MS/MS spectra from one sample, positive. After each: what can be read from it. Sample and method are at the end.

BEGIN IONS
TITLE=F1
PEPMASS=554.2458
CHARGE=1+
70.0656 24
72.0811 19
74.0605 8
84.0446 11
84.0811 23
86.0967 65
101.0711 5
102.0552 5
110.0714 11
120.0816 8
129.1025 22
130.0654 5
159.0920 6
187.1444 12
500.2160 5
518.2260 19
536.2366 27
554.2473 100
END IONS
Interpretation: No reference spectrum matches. Ranked ion formulas (unconfirmed): C24H36N5O10+ (score 0.19, explains 100%). Precursor loses H2O to 536.2366, 2 H2O to 518.2260. By mass alone: 159.0920 C10H11N2+, 130.0654 C9H8N+, 120.0816 C8H10N+, 110.0714 C5H8N3+, 102.0552 C4H8NO2+, 101.0711 C4H9N2O+, 86.0967 C5H12N+, 84.0811 C5H10N+, 84.0446 C4H6NO+, 74.0605 C3H8NO+, 72.0811 C4H10N+, 70.0656 C4H8N+. It comes off at 3.7 min.

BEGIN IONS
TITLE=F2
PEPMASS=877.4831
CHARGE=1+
70.0656 100 C4H8N+
72.0812 46 C4H10N+
84.0445 20 C4H6NO+
84.0810 21 C5H10N+
86.0966 93 C5H12N+
102.0551 11 C4H8NO2+
120.0811 17 C8H10N+
125.0712 22 C6H9N2O+
129.1026 18
136.0763 19 C8H10NO+
159.0920 28 C10H11N2+
185.1651 36 C10H21N2O+
213.1602 53 C11H21N2O2+
256.1450 28 C15H18N3O+
284.1393 36 C16H18N3O2+
306.1442 12
312.2292 16 C16H30N3O3+
403.1995 41
END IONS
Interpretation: [M+H]+ of C45H64N8O10; probably Spinorphin, CC(C)CC(N)C(=O)NC(C(=O)NC(C(=O)NC(Cc1ccc(O)cc1)C(=O)N1CCCC1C(=O)NC(Cc1c[nH]c2ccccc12)C(=O)NC(C(=O)O)C(C)O)C(C)C)C(C)C or a near isomer. Class: Polypeptides. Estimated probability 0.70. It comes off at 3.6 min.
Candidates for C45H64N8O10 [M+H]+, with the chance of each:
  Spinorphin, CC(C)CC(N)C(=O)NC(C(=O)NC(C(=O)NC(Cc1ccc(O)cc1)C(=O)N1CCCC1C(=O)NC(Cc1c[nH]c2ccccc12)C(=O)NC(C(=O)O)C(C)O)C(C)C)C(C)C, p=0.70
  not listed, p=0.30

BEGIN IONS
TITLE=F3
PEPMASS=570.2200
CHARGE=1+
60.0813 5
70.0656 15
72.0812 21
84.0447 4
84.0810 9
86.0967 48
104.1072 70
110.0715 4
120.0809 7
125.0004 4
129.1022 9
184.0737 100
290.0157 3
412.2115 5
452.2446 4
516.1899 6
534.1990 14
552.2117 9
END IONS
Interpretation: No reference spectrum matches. Formula: undetermined. Precursor loses 2 H2O to 534.1990. By mass alone: 120.0809 C8H10N+, 104.1072 C5H14NO+, 86.0967 C5H12N+, 84.0810 C5H10N+, 72.0812 C4H10N+, 70.0656 C4H8N+. It comes off at 3.8 min.

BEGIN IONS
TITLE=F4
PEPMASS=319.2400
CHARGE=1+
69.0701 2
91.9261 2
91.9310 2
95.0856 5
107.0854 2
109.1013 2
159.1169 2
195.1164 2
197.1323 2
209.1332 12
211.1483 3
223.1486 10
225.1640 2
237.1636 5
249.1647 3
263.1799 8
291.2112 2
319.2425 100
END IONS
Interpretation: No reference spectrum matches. Formula: undetermined. By mass alone: 159.1169 C12H15+, 109.1013 C8H13+, 107.0854 C8H11+, 95.0856 C7H11+, 69.0701 C5H9+. It comes off at 3.8 min.

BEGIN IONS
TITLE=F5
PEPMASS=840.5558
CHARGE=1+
70.0655 87 C4H8N+
72.0812 42 C4H10N+
84.0447 21 C4H6NO+
84.0810 29 C5H10N+
86.0967 100 C5H12N+
91.9298 6
102.0554 11 C4H8NO2+
110.0714 24 C5H8N3+
120.0809 25 C8H10N+
129.1025 36
136.0762 7 C8H10NO+
143.1179 6 C7H15N2O+
171.1133 17 C8H15N2O2+
173.1290 6 C8H17N2O2+
185.1653 12 C10H21N2O+
201.1237 6 C9H17N2O3+
213.1600 20 C11H21N2O2+
284.1976 18 C14H26N3O3+
END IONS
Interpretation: C40H74N9O10+; most likely C40H73N9O10 as [M+H]+. No structure assigned. Estimated probability 0.78. It comes off at 3.6 min.

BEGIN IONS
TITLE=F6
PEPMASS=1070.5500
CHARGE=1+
70.0655 93 C4H8N+
72.0812 50 C4H10N+
84.0446 12 C4H6NO+
84.0810 66 C5H10N+
86.0967 100 C5H12N+
110.0715 30 C5H8N3+
120.0807 26 C8H10N+
129.1024 57
136.0759 37 C8H10NO+
148.0045 13
156.0768 15 C6H10N3O2+
157.1338 11 C8H17N2O+
169.0984 13
185.1279 9 C9H17N2O2+
500.2162 59
501.2174 12
518.2255 42
536.2377 14
END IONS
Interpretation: Best ion formula, uncertain: C48H77N11NaO15+. This ion alone may not settle the call. Estimated probability 0.72. It comes off at 3.8 min.

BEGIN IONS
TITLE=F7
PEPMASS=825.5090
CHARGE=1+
70.0655 98 C4H8N+
72.0810 10 C4H10N+
86.0966 85 C5H12N+
102.0552 10 C4H8NO2+
127.0867 12 C6H11N2O+
155.0817 76 C7H11N2O2+
187.0716 9 C7H11N2O4+
197.1285 8 C10H17N2O2+
199.1808 40 C11H23N2O+
203.1393 8 C9H19N2O3+
227.1758 31 C12H23N2O2+
243.1340 9 C11H19N2O4+
256.1288 14 C11H18N3O4+
284.1241 100 C12H18N3O5+
300.1549 10
369.2130 15
397.2090 35
486.2563 73 C21H36N5O8+
END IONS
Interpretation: Best ion formula, uncertain: C39H69N8O11+. Estimated probability 0.77. It comes off at 3.6 min.

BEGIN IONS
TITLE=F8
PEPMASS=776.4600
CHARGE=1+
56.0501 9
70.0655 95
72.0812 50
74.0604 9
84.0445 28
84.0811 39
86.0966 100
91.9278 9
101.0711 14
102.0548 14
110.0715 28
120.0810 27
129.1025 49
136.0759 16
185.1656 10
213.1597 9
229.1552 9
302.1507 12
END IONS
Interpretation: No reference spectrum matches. Formula: undetermined. By mass alone: 136.0759 C8H10NO+, 120.0810 C8H10N+, 110.0715 C5H8N3+, 102.0548 C4H8NO2+, 101.0711 C4H9N2O+, 86.0966 C5H12N+, 84.0811 C5H10N+, 84.0445 C4H6NO+, 74.0604 C3H8NO+, 72.0812 C4H10N+, 70.0655 C4H8N+, 56.0501 C3H6N+. It comes off at 3.7 min.

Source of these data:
Sample origin: Mus musculus
MS platform: Q Exactive
Preparation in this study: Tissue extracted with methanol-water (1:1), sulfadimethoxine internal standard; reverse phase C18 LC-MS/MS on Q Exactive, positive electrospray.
Extract: methanol-water (1:1)
Method: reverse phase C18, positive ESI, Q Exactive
Material: ileum
Data set: ABX 3D Mouse Plates 1-16
MassIVE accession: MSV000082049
